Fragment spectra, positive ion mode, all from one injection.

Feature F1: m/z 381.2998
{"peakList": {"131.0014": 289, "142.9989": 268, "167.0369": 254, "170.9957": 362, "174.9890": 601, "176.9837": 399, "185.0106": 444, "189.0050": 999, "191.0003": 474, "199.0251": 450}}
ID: Formula: undetermined. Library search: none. RT 12.1 min.

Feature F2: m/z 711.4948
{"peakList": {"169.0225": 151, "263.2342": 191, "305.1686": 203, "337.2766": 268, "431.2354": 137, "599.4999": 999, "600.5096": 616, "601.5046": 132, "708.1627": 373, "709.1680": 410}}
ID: Formula: undetermined. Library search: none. RT 14.8 min.

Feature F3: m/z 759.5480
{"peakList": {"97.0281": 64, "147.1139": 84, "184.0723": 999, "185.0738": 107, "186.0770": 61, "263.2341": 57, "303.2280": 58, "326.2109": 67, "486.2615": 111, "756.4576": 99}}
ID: Tentative composition C44H76N2O6P+. RT 14.9 min.
Annotated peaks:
- m/z 97.0281 C5H5O2+
- m/z 184.0723 C5H15NO4P+
- m/z 326.2109 C21H28NO2+
- m/z 486.2615 C27H39N2O4P+•

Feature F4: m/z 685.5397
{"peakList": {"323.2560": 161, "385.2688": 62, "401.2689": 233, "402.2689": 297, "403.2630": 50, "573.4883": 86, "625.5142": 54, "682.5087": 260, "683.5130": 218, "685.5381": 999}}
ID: Mass differences fit C2H4O2 to 625.5142. Formula: undetermined. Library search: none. RT 16.4 min.

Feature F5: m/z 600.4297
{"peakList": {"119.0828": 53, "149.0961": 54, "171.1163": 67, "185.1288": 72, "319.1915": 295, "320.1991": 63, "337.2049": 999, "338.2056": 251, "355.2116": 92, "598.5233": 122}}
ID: Low-mass fragments fit 171.1163 C13H15+, 149.0961 C10H13O+. Formula: undetermined. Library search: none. RT 11.0 min.

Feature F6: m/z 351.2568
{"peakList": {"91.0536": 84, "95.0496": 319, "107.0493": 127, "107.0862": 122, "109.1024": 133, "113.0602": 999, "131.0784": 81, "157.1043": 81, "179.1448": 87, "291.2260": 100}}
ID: Ion formula C21H35O4+; adduct and structure open. This scan alone may not settle the call. RT 9.5 min.
Annotated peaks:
- m/z 91.0536 C7H7+
- m/z 95.0496 C6H7O+
- m/z 107.0493 C7H7O+
- m/z 107.0862 C8H11+
- m/z 113.0602 C6H9O2+

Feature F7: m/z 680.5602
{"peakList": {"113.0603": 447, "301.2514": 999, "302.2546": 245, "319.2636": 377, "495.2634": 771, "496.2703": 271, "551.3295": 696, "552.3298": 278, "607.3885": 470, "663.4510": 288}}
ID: Formula: undetermined. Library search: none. RT 15.4 min.

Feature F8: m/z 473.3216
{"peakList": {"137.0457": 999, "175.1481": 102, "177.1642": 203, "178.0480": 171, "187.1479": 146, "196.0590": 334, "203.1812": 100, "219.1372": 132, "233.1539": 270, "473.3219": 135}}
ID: Low-mass fragments fit 137.0457 C5H5N4O+. Formula: undetermined. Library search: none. RT 6.4 min.

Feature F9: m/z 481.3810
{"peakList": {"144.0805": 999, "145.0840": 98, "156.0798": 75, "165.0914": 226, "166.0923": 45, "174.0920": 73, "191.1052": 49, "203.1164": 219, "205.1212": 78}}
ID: C31H49N2O2+; most likely C31H48N2O2 as [M+H]+. No structure assigned. RT 8.2 min.
Annotated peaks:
- m/z 144.0805 C10H10N+
- m/z 156.0798 C11H10N+
- m/z 165.0914 C10H13O2+
- m/z 205.1212 C13H17O2+

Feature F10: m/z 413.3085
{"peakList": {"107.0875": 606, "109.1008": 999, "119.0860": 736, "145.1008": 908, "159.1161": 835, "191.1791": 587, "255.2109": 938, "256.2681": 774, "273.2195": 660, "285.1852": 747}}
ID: Ion formula C27H41O3+; adduct and structure open. RT 5.7 min.

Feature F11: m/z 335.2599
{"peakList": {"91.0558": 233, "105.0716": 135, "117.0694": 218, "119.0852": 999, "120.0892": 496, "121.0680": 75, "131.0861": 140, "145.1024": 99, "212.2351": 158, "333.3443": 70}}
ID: Tentative composition C21H35O3+. RT 7.7 min.
Annotated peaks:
- m/z 117.0694 C9H9+
- m/z 119.0852 C9H11+
- m/z 131.0861 C10H11+

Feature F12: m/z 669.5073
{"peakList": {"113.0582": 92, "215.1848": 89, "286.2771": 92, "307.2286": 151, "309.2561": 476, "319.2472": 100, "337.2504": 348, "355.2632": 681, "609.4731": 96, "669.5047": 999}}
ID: Formula: undetermined. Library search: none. RT 14.9 min.

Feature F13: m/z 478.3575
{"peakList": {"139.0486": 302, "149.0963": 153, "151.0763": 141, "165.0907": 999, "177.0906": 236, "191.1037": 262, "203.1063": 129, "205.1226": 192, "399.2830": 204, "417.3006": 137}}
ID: Ion formula C28H48NO5+; adduct and structure open. This scan alone may not settle the call. RT 5.8 min.
Annotated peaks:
- m/z 149.0963 C10H13O+
- m/z 165.0907 C10H13O2+
- m/z 177.0906 C11H13O2+
- m/z 203.1063 C13H15O2+
- m/z 205.1226 C13H17O2+
- m/z 417.3006 C26H41O4+ (loss of C2H7NO)

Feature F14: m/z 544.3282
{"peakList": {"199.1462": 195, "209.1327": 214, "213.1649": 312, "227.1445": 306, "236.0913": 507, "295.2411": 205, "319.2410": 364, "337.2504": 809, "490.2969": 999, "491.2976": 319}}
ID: Formula: undetermined. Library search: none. RT 5.7 min.

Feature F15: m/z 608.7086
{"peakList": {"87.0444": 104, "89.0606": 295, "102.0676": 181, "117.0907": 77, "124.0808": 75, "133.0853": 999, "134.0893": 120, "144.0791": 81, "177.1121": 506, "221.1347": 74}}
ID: Low-mass fragments fit 117.0907 C6H13O2+, 87.0444 C4H7O2+. Formula: undetermined. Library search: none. RT 3.9 min.

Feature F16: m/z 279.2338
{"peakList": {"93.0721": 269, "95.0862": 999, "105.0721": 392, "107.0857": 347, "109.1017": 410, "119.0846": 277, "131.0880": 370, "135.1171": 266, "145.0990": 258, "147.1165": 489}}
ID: Ion formula C18H31O2+; adduct and structure open. This scan alone may not settle the call. RT 8.7 min.
Annotated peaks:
- m/z 95.0862 C7H11+
- m/z 107.0857 C8H11+
- m/z 109.1017 C8H13+
- m/z 119.0846 C9H11+
- m/z 135.1171 C10H15+
- m/z 147.1165 C11H15+

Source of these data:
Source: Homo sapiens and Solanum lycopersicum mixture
Mass spectrometer: maXis
Sample: material: mixture of human serum (NIST SRM 1950), human fecal extracts and tomato seedling extract; serum percent: 0; extract: 70/30 methanol/water, SPE Oasis HLB
Data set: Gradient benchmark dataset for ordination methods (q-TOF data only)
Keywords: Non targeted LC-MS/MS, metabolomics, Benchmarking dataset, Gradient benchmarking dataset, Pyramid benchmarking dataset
